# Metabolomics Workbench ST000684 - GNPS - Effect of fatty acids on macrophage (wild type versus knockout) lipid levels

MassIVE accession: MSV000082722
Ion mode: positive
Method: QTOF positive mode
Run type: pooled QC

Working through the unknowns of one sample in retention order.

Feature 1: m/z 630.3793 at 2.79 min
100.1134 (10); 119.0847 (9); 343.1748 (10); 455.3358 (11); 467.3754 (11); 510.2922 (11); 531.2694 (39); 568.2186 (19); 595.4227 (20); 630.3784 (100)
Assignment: Tentative composition C30H58NNaO9P+. This ion alone may not settle the call. Estimated probability 0.53.
Assigned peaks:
  119.0847 = C9H11+
  467.3754 = C28H51O5+ (C2H7NNaO4P lost)
  531.2694 = C24H45NaO9P+ (C6H13N lost)
  630.3784 = C30H58NNaO9P+ precursor

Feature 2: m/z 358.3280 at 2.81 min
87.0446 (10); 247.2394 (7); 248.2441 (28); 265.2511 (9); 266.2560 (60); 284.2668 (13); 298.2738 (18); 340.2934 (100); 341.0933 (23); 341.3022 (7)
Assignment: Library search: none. Formula: undetermined. Low-mass fragments fit 87.0446 C4H7O2+.

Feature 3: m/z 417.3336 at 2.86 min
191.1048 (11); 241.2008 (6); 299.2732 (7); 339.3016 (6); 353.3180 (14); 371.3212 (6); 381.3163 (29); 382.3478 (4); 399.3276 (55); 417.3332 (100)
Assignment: Ion formula C27H45O3+; adduct and structure open. Class: Steroids and steroid derivatives. A better scan would help confirm this. Estimated probability 0.94.
Assigned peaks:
  299.2732 = C22H35+ (C5H10O3 lost)
  353.3180 = C26H41+ (CH2O2 + H2O lost)
  381.3163 = C27H41O+ (2 H2O lost)
  399.3276 = C27H43O2+ (H2O lost)
  417.3332 = C27H45O3+ precursor
Structure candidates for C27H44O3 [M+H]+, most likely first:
  Secalciferol, C=C1CCC(O)CC1=CC=C1CCCC2(C)C1CCC2C(C)CCC(O)C(C)(C)O 0.24
  epoxy-7alpha-hydroxycholesterol, CC(CCC1OC1(C)C)C1CCC2C3C(O)C=C4CC(O)CCC4(C)C3CCC12C 0.20
  CC(CCCC(C)(C)O)C1CCC2C3=CC=C4CC(O)CC(O)C4(C)C3CCC21C 0.11
  7-keto-25-hydroxycholesterol, CC(CCCC(C)(C)O)C1CCC2C3C(=O)C=C4CC(O)CCC4(C)C3CCC12C 0.05
  none of these 0.40

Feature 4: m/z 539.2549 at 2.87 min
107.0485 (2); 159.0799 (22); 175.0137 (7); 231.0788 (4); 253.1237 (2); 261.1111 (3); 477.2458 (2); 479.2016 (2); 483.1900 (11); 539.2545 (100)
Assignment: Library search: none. Formula: undetermined. Precursor loses C4H8 to 483.1900.

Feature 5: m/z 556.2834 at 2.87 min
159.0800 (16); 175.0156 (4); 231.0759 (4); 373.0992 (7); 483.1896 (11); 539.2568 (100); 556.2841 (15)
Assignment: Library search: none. Tentative formulas, best first: C24H43N3NaO10+ 0.68; C30H42N3O5S+ 0.21; C30H39FN3O6+ 0.11. The first would be C24H43N3O10 as [M+Na]+. Under C24H43N3NaO10+: assigned ions: 539.2568 C24H40N2NaO10+, 231.0759 C12H11N2O3+, 159.0800 C11H11O+. Precursor loses NH3 to 539.2568.

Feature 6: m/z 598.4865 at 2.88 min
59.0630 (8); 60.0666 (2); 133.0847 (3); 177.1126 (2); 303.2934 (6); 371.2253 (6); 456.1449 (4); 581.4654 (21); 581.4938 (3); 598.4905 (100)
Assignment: Tentative composition C31H68NO9+. A better scan would help confirm this. Estimated probability 0.86.
Assigned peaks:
  303.2934 = C21H37N+•
  371.2253 = C16H35O9+
  581.4654 = C31H65O9+ (NH3 lost)
  598.4905 = C31H68NO9+ precursor

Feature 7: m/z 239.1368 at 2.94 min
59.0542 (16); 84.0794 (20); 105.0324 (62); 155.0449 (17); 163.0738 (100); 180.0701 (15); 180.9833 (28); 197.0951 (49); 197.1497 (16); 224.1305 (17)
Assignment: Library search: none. Formula: undetermined. Low-mass fragments fit 155.0449 C6H7N2O3+.

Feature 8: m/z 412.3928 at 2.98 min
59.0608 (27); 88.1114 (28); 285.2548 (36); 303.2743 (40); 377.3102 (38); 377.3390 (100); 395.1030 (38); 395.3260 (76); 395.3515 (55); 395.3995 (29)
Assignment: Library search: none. Formula: undetermined. Low-mass fragments fit 88.1114 C5H14N+, 59.0608 C2H7N2+.
